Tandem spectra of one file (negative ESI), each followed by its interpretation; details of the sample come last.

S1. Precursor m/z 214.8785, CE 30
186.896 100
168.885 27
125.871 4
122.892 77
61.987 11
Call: Likely inorganic or metal-containing ion. Retention 817 s.

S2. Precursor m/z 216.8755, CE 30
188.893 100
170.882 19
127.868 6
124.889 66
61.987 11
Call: Likely inorganic or metal-containing ion. Retention 817 s.

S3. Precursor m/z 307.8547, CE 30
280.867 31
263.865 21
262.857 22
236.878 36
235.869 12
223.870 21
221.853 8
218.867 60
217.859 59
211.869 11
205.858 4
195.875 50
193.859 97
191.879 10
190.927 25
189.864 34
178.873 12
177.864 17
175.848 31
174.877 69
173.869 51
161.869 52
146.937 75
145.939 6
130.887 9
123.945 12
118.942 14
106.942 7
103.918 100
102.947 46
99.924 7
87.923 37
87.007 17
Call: Likely inorganic or metal-containing ion. Retention 818 s.

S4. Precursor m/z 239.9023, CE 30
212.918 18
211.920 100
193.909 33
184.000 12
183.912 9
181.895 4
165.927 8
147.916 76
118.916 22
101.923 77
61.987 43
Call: Likely inorganic or metal-containing ion. Retention 819 s.

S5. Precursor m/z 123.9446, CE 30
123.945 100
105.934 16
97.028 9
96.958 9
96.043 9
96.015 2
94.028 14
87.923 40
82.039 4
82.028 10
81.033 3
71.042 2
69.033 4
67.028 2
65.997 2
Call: Neutral losses: H2O to 105.934, 2 H2O to 87.923. Retention 820 s.

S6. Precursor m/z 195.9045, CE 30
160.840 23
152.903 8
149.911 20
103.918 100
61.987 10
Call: Likely inorganic or metal-containing ion. Retention 822 s.

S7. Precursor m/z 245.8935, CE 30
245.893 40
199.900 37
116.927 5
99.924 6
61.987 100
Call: Likely inorganic or metal-containing ion. Retention 822 s.

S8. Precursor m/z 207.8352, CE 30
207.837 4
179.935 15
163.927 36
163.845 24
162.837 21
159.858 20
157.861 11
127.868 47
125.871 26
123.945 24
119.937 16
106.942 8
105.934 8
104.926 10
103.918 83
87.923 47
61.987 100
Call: Likely inorganic or metal-containing ion. The spectrum may be mixed. Retention 822 s.

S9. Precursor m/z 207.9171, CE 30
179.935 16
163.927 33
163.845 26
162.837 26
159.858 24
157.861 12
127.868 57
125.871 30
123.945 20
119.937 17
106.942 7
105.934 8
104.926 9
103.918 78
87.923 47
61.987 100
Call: Likely inorganic or metal-containing ion. The spectrum may be mixed. Retention 823 s.

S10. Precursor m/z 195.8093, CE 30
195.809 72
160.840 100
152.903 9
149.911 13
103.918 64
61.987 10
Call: Likely inorganic or metal-containing ion. Retention 823 s.

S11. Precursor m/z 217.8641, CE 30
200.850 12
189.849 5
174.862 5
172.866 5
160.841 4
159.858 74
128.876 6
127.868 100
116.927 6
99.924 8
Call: Likely inorganic or metal-containing ion. Retention 823 s.

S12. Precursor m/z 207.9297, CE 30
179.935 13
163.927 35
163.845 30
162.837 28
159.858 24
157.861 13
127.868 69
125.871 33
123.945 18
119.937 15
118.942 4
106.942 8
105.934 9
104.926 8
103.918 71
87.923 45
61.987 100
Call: Likely inorganic or metal-containing ion. The spectrum may be mixed. Retention 824 s.

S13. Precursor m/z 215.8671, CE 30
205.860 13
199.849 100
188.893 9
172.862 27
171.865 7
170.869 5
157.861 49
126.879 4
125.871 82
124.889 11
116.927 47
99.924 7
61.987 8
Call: Likely inorganic or metal-containing ion. Retention 824 s.

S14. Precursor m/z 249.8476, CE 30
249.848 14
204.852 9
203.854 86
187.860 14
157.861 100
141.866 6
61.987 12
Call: Likely inorganic or metal-containing ion. Retention 825 s.

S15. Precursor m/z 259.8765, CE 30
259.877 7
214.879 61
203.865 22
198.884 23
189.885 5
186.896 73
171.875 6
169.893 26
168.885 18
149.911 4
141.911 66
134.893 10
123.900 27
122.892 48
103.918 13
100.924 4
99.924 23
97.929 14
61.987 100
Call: Likely inorganic or metal-containing ion. Retention 825 s.

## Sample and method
Sample origin: Homo sapiens
Preparation in this study: Cell extracts dried and redissolved in 50% acetonitrile; UPLC HSS T3 column, water/acetonitrile with 0.1% formic acid gradient; Q-Exactive Plus, positive and negative ESI separately, m/z 70-1050.
Time: 72 h pyruvate deprivation
Material: colorectal cancer cells
Strain: RKO
Method: negative mode, HSS T3 reversed phase
Treatment: nicotinamide 10 mM for 6 h, then pyruvate deprivation
Genotype: SIRT3 knockdown (shSIRT3)
Project: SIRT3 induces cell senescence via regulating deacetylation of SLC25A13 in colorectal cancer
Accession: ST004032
